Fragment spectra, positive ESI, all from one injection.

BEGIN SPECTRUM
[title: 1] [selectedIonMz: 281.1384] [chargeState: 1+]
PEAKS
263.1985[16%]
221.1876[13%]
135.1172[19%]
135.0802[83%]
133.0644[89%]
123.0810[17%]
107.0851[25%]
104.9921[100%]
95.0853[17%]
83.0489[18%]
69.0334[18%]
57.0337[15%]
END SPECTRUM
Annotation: Ion formula probably C15H21O5+. Confidence 0.81. The spectrum may be mixed. RT 1.4 min. Energy setting: 30.
Candidates for C15H20O5 [M+H]+, with the chance of each: Phaseic acid, CC(C=CC1(O)C2(C)COC1(C)CC(=O)C2)=CC(=O)O (20%); other (80%)

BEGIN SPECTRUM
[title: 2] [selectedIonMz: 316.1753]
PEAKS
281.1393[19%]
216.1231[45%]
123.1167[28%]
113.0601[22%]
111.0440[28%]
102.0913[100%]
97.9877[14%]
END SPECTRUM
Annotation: Ion formula probably C15H26NO6+. Confidence 0.81. The spectrum may be mixed. RT 1.4 min. Energy setting: 30.

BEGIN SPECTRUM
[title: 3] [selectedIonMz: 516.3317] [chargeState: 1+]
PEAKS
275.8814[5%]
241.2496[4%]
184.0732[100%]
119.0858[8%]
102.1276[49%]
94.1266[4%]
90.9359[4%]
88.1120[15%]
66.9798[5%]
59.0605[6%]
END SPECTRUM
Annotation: Formula candidates: C30H46NO6+ 0.60. By mass alone: 119.0858 C9H11+, 102.1276 C6H16N+, 88.1120 C5H14N+. The spectrum may be mixed. RT 1.4 min. Energy setting: 30.

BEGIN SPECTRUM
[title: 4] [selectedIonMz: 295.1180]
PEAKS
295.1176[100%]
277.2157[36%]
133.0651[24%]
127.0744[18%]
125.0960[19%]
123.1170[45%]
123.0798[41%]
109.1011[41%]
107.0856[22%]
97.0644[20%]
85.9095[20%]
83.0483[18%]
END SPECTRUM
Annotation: Composition C15H19O6+; not identified further. A better scan would help confirm this. Confidence 0.93. The spectrum may be mixed. RT 1.4 min. Energy setting: 30.

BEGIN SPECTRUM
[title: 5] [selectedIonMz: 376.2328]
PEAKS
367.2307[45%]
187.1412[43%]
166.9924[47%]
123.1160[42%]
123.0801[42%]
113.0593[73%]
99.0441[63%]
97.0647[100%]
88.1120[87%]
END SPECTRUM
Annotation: Ion formula probably C18H34NO7+. Confidence 0.67. RT 1.4 min. Energy setting: 30.

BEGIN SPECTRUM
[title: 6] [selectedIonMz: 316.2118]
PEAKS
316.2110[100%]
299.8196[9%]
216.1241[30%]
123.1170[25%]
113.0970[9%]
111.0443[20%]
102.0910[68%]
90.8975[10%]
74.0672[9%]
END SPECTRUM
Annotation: [M+H]+ of C16H29NO5; best candidate, uncertain: COC(=O)CCC(=O)OCCN1C(C)(C)CC(O)CC1(C)C. Confidence 0.60. RT 1.4 min. Energy setting: 30.
Candidates for C16H29NO5 [M+H]+, with the chance of each: COC(=O)CCC(=O)OCCN1C(C)(C)CC(O)CC1(C)C (60%); other (40%)

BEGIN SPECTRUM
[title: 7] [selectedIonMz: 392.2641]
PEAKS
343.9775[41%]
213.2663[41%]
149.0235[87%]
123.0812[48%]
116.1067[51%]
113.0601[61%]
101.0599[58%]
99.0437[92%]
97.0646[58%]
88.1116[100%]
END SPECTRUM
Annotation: Ion formula probably C19H38NO7+. Confidence 0.61. The spectrum may be mixed. RT 1.4 min. Energy setting: 30.

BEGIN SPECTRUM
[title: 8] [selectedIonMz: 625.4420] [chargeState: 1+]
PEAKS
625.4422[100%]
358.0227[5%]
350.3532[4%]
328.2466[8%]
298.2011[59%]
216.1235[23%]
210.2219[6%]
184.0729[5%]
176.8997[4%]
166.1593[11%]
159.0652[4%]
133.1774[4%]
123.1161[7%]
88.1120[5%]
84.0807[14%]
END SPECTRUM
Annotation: By mass alone: 159.0652 C7H11O4+, 123.1161 C9H15+, 88.1120 C5H14N+, 84.0807 C5H10N+. Often a marker: 84.0807 (lysine or pipecolate immonium); isomers are possible. RT 1.4 min. Energy setting: 30.

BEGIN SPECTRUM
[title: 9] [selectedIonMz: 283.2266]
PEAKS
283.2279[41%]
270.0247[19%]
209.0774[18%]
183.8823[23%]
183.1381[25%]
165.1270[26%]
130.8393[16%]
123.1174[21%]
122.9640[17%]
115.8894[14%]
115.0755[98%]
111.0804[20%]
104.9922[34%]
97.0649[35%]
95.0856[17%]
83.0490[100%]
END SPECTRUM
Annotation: Ion formula probably C17H31O3+. A better scan would help confirm this. Confidence 0.84. The spectrum may be mixed. RT 1.4 min. Energy setting: 30.

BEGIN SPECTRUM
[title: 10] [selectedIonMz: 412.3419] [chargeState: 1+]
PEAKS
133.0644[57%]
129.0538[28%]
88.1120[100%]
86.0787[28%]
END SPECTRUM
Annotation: Ion formula probably C24H46NO4+. Confidence 0.83. The spectrum may be mixed. RT 1.4 min. Energy setting: 30.

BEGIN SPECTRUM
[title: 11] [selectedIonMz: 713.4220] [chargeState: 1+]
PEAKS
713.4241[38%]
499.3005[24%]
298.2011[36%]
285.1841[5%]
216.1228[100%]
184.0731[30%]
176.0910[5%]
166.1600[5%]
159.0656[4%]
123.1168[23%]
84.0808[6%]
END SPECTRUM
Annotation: Formula candidates: C36H61N2O12+ 0.43. By mass alone: 123.1168 C9H15+, 84.0808 C5H10N+. RT 1.4 min. Energy setting: 30.

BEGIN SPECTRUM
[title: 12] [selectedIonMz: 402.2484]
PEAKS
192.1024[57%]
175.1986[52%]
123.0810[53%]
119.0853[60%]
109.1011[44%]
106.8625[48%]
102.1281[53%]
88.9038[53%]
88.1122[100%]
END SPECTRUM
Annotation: Ion formula probably C20H36NO7+. Another ion of the same compound would help confirm this. Confidence 0.71. The spectrum may be mixed. RT 1.4 min. Energy setting: 30.

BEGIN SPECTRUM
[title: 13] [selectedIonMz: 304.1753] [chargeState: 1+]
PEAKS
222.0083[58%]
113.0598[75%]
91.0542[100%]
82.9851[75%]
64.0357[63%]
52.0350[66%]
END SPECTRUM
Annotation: Ion formula probably C14H26NO6+. A better scan would help confirm this. The spectrum may be mixed. RT 1.4 min. Energy setting: 30.

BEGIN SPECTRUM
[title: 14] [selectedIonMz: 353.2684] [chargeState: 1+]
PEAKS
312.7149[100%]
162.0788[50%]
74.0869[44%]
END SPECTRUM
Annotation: Composition C21H37O4+; not identified further. A better scan would help confirm this. Much of the strong signal is not assigned to this ion. The spectrum may be mixed. RT 1.4 min. Energy setting: 30.

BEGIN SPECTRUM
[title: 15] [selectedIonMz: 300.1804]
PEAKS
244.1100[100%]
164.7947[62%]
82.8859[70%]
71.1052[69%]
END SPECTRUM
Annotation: Ion formula probably C15H26NO5+. A better scan would help confirm this. Much of the strong signal is not assigned to this ion. The spectrum may be mixed. RT 1.4 min. Energy setting: 30.

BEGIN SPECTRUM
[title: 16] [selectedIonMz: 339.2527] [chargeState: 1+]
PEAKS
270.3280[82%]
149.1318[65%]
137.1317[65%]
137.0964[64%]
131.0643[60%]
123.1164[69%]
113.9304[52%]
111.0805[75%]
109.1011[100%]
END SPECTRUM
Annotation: Ion formula probably C20H35O4+. Confidence 0.81. The spectrum may be mixed. RT 1.4 min. Energy setting: 30.
Candidates for C20H34O4 [M+H]+, with the chance of each: CC1CCC2C(C)(C)C(O)CCC2(C)C12CCC(C)(CC(=O)O)O2 (10%); CC1=CCCOC(=O)CC(O)C(C)(C)C(=O)C(C)CC(C)CCC1 (4%); other (86%)

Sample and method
Mass spectrometer: Thermo Orbitrap ID-X Tribrid
Sample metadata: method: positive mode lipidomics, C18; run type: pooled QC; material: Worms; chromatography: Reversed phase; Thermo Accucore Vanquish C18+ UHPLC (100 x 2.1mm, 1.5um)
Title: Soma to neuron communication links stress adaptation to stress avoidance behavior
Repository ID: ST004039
